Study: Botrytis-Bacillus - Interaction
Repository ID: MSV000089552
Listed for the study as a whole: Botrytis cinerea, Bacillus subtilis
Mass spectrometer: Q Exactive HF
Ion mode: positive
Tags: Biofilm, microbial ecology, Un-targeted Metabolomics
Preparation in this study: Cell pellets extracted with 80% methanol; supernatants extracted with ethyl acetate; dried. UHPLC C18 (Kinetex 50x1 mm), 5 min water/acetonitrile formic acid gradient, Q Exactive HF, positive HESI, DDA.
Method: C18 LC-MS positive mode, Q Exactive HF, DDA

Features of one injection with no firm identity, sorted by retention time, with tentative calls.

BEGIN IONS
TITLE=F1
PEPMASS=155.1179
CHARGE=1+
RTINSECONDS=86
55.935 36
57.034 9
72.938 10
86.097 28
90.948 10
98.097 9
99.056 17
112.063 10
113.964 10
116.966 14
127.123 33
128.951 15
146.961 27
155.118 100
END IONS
Ion formula probably C8H15N2O+.

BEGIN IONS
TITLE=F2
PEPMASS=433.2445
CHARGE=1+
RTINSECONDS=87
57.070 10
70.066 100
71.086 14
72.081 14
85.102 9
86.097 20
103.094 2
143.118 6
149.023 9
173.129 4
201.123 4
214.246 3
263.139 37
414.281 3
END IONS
Tentatively CC(N)C(=O)NC(C(=O)N1CCCC1C(=O)NC(Cc1ccccc1)C(=O)O)C(C)C or a related isomer (C22H32N4O5, [M+H]+). Class: Polypeptides.
Ranked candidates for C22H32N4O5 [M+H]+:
  CC(N)C(=O)NC(C(=O)N1CCCC1C(=O)NC(Cc1ccccc1)C(=O)O)C(C)C: 0.25
  CCC(C)C(NC(=O)CN)C(=O)N1CCCC1C(=O)NC(Cc1ccccc1)C(=O)O (in silico): 0.04
  something else: 0.71
Peaks:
  m/z 57.070 C4H9+
  m/z 70.066 C4H8N+
  m/z 71.086 C5H11+
  m/z 72.081 C4H10N+
  m/z 85.102 C6H13+
  m/z 86.097 C5H12N+
  m/z 143.118 C7H15N2O+
  m/z 149.023 C8H5O3+
  m/z 201.123 C9H17N2O3+
  m/z 263.139 C14H19N2O3+ loss of C8H14N2O2

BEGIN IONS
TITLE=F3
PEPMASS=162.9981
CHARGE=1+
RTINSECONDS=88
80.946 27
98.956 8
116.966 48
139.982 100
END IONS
Reads as inorganic or metal-containing ion.

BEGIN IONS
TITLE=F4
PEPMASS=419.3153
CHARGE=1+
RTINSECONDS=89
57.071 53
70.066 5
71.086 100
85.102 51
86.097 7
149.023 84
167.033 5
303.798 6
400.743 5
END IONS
Likely formula C26H42O4 ([M+H]+, ion C26H43O4+). Class: Benzene and substituted derivatives.
Ranked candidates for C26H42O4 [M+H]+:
  Diisononyl phthalate, CC(C)CCCCCCOC(=O)c1ccccc1C(=O)OCCCCCCC(C)C: 0.30
  Bis(3,5,5-trimethylhexyl) phthalate, CC(CCOC(=O)c1ccccc1C(=O)OCCC(C)CC(C)(C)C)CC(C)(C)C: 0.05
  bis(2,4-dimethylheptyl) benzene-1,2-dicarboxylate, CCCC(C)CC(C)COC(=O)c1ccccc1C(=O)OCC(C)CC(C)CCC: 0.03
  something else: 0.62
Peaks:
  m/z 57.071 C4H9+
  m/z 71.086 C5H11+
  m/z 85.102 C6H13+
  m/z 149.023 C8H5O3+

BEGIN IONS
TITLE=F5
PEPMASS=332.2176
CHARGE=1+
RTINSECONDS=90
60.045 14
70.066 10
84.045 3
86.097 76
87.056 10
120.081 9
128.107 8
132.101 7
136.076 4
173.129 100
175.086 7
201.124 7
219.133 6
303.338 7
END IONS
Tentatively Ser-Ile-Leu, CCC(C)C(NC(=O)C(N)CO)C(=O)NC(CC(C)C)C(=O)O or a related isomer (C15H29N3O5, [M+H]+). Class: Carboxylic acids and derivatives.
Ranked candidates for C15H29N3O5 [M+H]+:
  Ser-Ile-Ile, CCC(C)C(NC(=O)C(NC(=O)C(N)CO)C(C)CC)C(=O)O: 0.16
  Ser-Ile-Leu, CCC(C)C(NC(=O)C(N)CO)C(=O)NC(CC(C)C)C(=O)O: 0.10
  Ser-Leu-Leu, CC(C)CC(NC(=O)C(CC(C)C)NC(=O)C(N)CO)C(=O)O: 0.04
  Ser-Leu-Ile, CCC(C)C(NC(=O)C(CC(C)C)NC(=O)C(N)CO)C(=O)O: 0.04
  something else: 0.66
Peaks:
  m/z 60.045 C2H6NO+
  m/z 70.066 C4H8N+
  m/z 86.097 C5H12N+
  m/z 87.056 C3H7N2O+
  m/z 120.081 C8H10N+
  m/z 128.107 C7H14NO+
  m/z 132.101 C6H14NO2+
  m/z 173.129 C8H17N2O2+ loss of C7H13NO3
  m/z 175.086 C10H11N2O+ loss of C5H19NO4
  m/z 201.124 C9H17N2O3+ loss of C6H13NO2

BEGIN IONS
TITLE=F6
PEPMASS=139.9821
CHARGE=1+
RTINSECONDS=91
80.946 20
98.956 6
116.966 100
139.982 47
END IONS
Reads as inorganic or metal-containing ion.

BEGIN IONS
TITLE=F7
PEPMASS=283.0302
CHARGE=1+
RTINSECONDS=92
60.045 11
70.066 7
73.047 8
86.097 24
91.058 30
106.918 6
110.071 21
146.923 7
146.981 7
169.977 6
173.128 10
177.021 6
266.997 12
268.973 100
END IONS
Reads as inorganic or metal-containing ion. A better scan would help confirm this.

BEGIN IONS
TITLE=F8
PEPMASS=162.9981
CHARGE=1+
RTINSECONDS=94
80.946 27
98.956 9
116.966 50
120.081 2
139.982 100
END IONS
Reads as inorganic or metal-containing ion.
